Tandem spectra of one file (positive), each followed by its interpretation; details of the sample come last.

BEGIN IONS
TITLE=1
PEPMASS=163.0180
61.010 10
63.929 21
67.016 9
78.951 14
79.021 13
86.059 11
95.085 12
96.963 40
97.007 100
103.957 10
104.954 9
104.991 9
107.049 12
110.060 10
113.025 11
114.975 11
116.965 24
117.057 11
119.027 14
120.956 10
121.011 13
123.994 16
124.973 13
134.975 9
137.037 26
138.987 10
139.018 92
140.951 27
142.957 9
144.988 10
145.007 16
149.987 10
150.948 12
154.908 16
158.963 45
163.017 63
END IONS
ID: No formula scored well. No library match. Elutes at 4.9 min.

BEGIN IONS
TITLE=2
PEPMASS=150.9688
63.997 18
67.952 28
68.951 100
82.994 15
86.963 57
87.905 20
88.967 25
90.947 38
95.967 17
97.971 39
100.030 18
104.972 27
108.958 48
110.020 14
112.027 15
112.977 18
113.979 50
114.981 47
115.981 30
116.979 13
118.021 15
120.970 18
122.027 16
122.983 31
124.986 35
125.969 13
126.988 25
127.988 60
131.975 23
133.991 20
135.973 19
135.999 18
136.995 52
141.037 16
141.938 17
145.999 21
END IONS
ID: Reads as inorganic or metal-containing ion. Estimated probability 0.65. Elutes at 4.9 min.

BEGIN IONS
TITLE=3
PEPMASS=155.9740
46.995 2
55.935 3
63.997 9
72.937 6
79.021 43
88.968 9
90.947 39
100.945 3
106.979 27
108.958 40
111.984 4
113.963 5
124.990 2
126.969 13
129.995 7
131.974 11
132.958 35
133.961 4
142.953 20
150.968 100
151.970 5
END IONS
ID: Reads as inorganic or metal-containing ion. Estimated probability 0.80. Elutes at 4.9 min.

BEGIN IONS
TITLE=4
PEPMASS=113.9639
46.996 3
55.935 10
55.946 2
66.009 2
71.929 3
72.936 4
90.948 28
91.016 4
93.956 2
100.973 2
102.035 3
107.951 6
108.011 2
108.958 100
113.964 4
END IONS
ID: Reads as inorganic or metal-containing ion. Estimated probability 0.80. Elutes at 4.9 min.

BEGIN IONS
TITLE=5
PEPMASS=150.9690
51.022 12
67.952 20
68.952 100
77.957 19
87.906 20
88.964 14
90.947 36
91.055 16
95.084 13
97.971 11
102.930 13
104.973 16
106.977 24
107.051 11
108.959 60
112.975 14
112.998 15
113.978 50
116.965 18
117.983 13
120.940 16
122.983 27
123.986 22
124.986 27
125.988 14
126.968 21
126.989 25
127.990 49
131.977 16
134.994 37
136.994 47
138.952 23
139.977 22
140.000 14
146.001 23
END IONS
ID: Reads as inorganic or metal-containing ion. Estimated probability 0.65. Elutes at 4.9 min.

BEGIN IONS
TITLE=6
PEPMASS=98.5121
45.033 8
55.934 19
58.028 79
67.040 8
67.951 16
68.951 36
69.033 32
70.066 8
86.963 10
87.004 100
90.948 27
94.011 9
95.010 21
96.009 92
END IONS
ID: No formula scored well. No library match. Elutes at 5.1 min.

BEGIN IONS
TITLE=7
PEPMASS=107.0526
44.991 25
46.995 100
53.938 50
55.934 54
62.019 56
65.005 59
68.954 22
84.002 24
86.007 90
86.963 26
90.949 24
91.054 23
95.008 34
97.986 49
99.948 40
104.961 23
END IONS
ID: Ion formula probably C4H11OS+. A better scan would help confirm this. Much of the strong signal is not assigned to this ion. Elutes at 5.1 min.

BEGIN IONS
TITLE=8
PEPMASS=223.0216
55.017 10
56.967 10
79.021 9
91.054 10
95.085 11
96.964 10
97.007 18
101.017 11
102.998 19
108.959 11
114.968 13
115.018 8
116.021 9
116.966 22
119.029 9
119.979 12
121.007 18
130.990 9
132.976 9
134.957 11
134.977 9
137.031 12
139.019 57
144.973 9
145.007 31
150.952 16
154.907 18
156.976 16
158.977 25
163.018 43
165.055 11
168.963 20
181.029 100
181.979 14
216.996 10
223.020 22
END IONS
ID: Fragments with one fitting formula: 55.017 C3H3O+. No formula scored well. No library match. Elutes at 5.1 min.

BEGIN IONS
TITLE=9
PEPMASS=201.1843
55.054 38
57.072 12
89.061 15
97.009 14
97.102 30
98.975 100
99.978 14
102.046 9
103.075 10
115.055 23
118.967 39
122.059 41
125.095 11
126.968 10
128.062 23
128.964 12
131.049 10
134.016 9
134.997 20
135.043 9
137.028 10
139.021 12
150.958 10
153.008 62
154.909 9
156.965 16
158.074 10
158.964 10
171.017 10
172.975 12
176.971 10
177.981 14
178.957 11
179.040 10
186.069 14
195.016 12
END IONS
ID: Ion formula probably C12H25O2+. Much of the strong signal is not assigned to this ion. Elutes at 5.1 min.

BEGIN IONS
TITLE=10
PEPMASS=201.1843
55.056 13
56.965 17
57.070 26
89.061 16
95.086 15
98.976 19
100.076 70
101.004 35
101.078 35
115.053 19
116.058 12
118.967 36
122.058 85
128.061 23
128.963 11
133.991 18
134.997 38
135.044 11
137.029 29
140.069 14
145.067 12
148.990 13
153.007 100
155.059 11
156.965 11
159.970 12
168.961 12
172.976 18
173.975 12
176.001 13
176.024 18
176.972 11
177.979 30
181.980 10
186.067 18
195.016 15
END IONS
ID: Ion formula probably C12H25O2+. Much of the strong signal is not assigned to this ion. Elutes at 5.1 min.

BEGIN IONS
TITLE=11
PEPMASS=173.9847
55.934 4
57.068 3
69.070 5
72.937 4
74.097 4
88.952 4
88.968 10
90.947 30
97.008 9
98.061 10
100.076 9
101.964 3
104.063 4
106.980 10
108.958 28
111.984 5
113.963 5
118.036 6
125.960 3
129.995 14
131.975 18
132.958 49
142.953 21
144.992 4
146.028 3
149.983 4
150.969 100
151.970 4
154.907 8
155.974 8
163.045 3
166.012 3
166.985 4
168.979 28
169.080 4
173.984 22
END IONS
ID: Reads as inorganic or metal-containing ion. Estimated probability 0.80. Elutes at 5.1 min.

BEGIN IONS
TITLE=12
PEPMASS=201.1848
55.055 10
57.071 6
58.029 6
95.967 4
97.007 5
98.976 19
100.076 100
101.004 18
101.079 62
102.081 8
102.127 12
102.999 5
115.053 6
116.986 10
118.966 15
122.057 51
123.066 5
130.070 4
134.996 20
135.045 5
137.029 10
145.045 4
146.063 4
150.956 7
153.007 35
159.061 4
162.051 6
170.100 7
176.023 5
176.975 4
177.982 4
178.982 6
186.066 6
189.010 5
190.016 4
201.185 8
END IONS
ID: Ion formula probably C12H25O2+. A better scan would help confirm this. Much of the strong signal is not assigned to this ion. Elutes at 5.1 min.

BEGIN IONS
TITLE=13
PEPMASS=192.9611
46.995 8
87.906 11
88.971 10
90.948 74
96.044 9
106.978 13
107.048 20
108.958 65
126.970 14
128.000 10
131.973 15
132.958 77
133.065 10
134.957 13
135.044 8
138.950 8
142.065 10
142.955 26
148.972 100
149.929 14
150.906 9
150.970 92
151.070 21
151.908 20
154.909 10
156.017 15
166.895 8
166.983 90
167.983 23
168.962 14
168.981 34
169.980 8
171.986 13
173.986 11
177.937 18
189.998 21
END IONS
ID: Reads as inorganic or metal-containing ion. Estimated probability 0.80. Elutes at 5.1 min.

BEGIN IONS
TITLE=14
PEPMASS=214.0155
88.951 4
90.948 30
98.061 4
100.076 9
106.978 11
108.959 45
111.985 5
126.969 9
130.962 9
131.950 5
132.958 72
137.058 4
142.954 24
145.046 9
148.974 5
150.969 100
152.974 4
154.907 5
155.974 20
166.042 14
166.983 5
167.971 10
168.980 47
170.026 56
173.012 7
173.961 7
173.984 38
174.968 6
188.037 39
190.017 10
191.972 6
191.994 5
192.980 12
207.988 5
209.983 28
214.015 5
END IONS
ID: Reads as inorganic or metal-containing ion. Estimated probability 0.80. Elutes at 5.1 min.

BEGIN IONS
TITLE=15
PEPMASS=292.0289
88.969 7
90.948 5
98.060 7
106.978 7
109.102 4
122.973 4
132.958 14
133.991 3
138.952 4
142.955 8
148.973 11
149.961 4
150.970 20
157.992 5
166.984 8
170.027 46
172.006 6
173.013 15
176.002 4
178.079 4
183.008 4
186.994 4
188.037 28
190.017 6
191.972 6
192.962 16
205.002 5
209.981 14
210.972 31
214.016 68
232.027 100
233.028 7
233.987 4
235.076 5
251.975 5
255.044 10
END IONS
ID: Reads as iron adduct ion (FeC9H18NO4S+). Estimated probability 0.90. Elutes at 5.2 min.

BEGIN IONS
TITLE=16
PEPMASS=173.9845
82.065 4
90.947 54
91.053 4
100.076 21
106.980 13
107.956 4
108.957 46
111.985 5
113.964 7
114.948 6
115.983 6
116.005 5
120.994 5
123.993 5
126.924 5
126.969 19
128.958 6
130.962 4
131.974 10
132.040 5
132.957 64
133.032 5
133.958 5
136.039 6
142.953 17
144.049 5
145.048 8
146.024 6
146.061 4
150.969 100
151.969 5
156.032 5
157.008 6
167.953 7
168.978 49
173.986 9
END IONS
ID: Reads as inorganic or metal-containing ion. Estimated probability 0.80. Elutes at 5.2 min.

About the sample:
Source: Stereospermum acuminatissimum
Study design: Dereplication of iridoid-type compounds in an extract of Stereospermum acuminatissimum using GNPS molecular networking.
Dataset: extraction of irridoids from stereospermum genus.
MassIVE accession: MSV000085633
